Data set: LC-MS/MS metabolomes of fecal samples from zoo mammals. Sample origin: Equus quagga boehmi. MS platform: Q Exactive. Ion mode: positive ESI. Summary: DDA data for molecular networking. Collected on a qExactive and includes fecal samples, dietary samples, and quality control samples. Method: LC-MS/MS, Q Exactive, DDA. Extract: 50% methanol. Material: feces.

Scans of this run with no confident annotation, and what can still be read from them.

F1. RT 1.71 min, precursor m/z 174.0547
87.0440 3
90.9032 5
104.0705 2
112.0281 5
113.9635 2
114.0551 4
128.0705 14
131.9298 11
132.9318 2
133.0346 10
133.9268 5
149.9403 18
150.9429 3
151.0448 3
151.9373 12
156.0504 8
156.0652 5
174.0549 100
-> Unassigned.

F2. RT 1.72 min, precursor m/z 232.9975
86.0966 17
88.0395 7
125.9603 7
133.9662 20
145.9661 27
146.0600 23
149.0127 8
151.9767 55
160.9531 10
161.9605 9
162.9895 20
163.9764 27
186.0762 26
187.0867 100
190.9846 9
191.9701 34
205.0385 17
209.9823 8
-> Likely inorganic or metal-containing ion. Confidence 0.80.

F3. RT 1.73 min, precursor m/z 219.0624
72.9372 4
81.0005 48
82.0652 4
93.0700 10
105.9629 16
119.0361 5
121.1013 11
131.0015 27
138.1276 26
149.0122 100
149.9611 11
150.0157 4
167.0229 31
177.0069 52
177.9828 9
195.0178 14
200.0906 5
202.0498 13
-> Fragments with one fitting formula: 93.0700 C7H9+.

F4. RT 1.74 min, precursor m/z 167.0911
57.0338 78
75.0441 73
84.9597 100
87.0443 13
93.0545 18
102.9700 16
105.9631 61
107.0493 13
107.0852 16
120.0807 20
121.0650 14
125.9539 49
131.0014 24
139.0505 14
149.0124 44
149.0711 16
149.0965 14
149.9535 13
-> Fragments with one fitting formula: 93.0545 C3H9O3+, 75.0441 C3H7O2+.

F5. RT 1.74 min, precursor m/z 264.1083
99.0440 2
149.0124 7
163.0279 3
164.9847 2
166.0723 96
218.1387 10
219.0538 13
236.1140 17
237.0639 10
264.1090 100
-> Losses from the precursor: CO to 236.1140. Fragments with one fitting formula: 166.0723 C6H8N5O+. Ranked ion formulas (unconfirmed): C11H14N5O3+ 0.47.

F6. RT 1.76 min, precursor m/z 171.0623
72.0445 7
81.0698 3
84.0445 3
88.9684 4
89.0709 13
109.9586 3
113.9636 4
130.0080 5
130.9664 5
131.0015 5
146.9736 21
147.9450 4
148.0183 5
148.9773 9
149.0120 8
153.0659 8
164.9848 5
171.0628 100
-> Best ion formula, uncertain: C6H12NaO4+. This ion alone may not settle the call.

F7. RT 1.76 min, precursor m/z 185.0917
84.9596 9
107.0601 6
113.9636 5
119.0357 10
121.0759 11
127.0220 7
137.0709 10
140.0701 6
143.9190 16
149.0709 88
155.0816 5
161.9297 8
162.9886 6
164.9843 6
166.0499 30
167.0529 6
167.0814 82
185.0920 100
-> C8H13N2O3+; most likely C8H12N2O3 as [M+H]+. No structure assigned. Confidence 0.90.
Peak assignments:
- 107.0601 = C6H7N2+ loss of C2H6O3
- 119.0357 = C7H5NO+•
- 121.0759 = C7H9N2+ loss of CH2O2 + H2O
- 137.0709 = C7H9N2O+ loss of CH4O2
- 140.0701 = C7H10NO2+ loss of CH3NO
- 149.0709 = C8H9N2O+ loss of 2 H2O
- 155.0816 = C7H11N2O2+ loss of CH2O
- 167.0814 = C8H11N2O2+ loss of H2O
- 185.0920 = C8H13N2O3+ precursor

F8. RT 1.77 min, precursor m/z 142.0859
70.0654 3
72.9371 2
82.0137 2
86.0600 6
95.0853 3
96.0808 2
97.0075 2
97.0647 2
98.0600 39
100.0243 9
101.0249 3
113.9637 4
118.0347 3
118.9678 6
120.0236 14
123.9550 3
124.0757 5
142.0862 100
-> Best ion formula, uncertain: C7H12NO2+. Confidence 0.50.
Peak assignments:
- 70.0654 = C4H8N+ loss of C3H4O2
- 86.0600 = C4H8NO+ loss of C3H4O
- 96.0808 = C6H10N+ loss of CH2O2
- 97.0647 = C6H9O+ loss of CH3NO
- 98.0600 = C5H8NO+ loss of C2H4O
- 124.0757 = C7H10NO+ loss of H2O
- 142.0862 = C7H12NO2+ precursor

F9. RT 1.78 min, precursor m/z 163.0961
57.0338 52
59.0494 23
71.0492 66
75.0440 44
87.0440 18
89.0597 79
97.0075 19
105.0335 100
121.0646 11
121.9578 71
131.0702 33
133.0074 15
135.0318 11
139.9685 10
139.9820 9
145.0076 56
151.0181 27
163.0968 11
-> Composition C7H15O4+; not identified further. This ion alone may not settle the call.

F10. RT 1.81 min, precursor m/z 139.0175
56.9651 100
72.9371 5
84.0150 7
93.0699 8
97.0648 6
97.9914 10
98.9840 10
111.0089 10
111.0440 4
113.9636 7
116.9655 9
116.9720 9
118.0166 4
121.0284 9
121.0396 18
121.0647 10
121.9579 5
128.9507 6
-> Reads as calcium adduct ion (CaC4H7N2O+). Confidence 0.92.

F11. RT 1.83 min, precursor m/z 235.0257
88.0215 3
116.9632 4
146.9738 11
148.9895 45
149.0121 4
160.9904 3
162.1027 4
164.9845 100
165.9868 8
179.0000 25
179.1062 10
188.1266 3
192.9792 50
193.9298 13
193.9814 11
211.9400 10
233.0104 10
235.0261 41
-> Reads as iron adduct ion (FeC7H15O5+). This scan alone may not settle the call. Confidence 0.92.

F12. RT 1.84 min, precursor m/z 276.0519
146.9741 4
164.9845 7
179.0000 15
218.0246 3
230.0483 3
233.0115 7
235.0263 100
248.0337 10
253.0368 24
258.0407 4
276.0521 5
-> Likely metal adduct ion. Confidence 0.54.

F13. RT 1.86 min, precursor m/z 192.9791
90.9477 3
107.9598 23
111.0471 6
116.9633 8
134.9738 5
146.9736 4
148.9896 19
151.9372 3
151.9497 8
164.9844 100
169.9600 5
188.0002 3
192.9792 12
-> Likely inorganic or metal-containing ion. Confidence 0.80.

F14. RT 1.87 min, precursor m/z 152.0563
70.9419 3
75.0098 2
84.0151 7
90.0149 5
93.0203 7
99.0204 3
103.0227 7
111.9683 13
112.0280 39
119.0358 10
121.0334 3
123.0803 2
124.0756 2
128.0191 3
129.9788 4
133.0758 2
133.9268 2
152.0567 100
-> Likely inorganic or metal-containing ion. This scan alone may not settle the call. Confidence 0.78.

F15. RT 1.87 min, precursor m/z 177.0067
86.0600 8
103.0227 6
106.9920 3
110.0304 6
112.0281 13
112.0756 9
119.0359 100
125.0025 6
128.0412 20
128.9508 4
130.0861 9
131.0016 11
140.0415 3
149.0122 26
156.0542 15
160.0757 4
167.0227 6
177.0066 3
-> Likely metal adduct ion. This scan alone may not settle the call. Confidence 0.82.

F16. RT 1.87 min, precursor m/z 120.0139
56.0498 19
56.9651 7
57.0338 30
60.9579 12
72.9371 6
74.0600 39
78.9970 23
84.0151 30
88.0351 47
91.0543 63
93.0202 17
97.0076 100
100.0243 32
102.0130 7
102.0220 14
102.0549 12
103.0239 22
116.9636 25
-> No annotation.

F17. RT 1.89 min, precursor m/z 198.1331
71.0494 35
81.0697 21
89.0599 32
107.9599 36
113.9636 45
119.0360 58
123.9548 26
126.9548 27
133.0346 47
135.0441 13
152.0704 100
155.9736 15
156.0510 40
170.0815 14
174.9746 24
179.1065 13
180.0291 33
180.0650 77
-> Composition C7H20NO5+; not identified further. This scan alone may not settle the call. Much of the strong signal is not assigned to this ion.

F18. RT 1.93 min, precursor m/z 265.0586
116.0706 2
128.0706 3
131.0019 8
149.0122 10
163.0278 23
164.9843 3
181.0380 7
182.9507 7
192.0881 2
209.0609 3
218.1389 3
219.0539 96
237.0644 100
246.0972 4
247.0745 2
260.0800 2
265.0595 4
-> Likely metal adduct ion. Confidence 0.74.

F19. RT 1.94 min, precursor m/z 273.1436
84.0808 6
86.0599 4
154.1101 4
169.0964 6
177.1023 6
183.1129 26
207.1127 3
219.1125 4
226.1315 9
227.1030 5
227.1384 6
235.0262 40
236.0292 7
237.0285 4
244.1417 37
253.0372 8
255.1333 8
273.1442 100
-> C12H21N2O5+; most likely C12H20N2O5 as [M+H]+. No structure assigned. Confidence 0.78.
Peak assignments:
- 84.0808 = C5H10N+ loss of C7H11NO5
- 86.0599 = C4H8NO+ loss of C8H13NO4
- 169.0964 = C8H13N2O2+ loss of C4H8O3
- 177.1023 = C10H13N2O+ loss of C2H8O4
- 183.1129 = C9H15N2O2+ loss of C3H6O3
- 207.1127 = C11H15N2O2+ loss of CH6O3
- 219.1125 = C12H15N2O2+ loss of 3 H2O
- 226.1315 = C11H18N2O3+•
- 227.1030 = C10H15N2O4+ loss of C2H6O
- 227.1384 = C11H19N2O3+ loss of CH2O2
- 255.1333 = C12H19N2O4+ loss of H2O
- 273.1442 = C12H21N2O5+ precursor

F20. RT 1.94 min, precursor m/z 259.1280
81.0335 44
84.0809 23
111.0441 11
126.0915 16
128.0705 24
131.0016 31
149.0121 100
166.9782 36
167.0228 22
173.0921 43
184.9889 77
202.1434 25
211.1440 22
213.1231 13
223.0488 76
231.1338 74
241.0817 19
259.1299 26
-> Best ion formula, uncertain: C11H19N2O5+. This ion alone may not settle the call. Much of the strong signal is not assigned to this ion.

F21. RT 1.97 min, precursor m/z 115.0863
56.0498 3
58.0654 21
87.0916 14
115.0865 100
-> Tentatively 1,3-Dimethyl-2-imidazolidinone, CN1CCN(C)C1=O (C5H10N2O, [M+H]+). Confidence 0.68.
Chance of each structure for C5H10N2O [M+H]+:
- 0.68 1,3-Dimethyl-2-imidazolidinone, CN1CCN(C)C1=O
- 0.07 1-methylpiperazin-2-one, CN1CCNCC1=O
- 0.25 not listed
Peak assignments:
- 56.0498 = C3H6N+ loss of C2H5NO
- 58.0654 = C3H8N+ loss of C2H3NO
- 87.0916 = C4H11N2+ loss of CO
- 115.0865 = C5H11N2O+ precursor

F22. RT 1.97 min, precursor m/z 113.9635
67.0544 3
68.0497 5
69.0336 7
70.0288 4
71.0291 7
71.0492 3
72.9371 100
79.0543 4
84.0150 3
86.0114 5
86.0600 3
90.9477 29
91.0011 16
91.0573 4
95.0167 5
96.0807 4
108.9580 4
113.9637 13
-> Reads as iron adduct ion (FeC2H4NO+). Confidence 0.97.

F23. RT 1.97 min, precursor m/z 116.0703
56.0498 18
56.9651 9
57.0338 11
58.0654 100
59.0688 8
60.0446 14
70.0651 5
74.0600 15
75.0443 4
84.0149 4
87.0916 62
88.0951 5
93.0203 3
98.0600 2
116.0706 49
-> C5H10NO2+; most likely C5H9NO2 as [M+H]+. No structure assigned. Confidence 0.86.
Peak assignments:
- 56.0498 = C3H6N+ loss of C2H4O2
- 57.0338 = C3H5O+ loss of C2H5NO
- 58.0654 = C3H8N+ loss of C2H2O2
- 60.0446 = C2H6NO+ loss of C3H4O
- 70.0651 = C4H8N+ loss of CH2O2
- 74.0600 = C3H8NO+ loss of C2H2O
- 116.0706 = C5H10NO2+ precursor

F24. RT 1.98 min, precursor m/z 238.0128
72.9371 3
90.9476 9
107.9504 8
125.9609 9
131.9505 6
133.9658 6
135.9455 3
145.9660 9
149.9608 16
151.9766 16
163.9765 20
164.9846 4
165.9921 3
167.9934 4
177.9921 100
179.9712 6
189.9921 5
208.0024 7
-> Likely inorganic or metal-containing ion. Confidence 0.80.

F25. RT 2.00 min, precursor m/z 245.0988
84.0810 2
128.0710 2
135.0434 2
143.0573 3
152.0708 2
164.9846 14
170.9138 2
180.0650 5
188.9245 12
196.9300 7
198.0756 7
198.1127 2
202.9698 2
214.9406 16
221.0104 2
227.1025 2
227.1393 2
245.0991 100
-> Unknown.
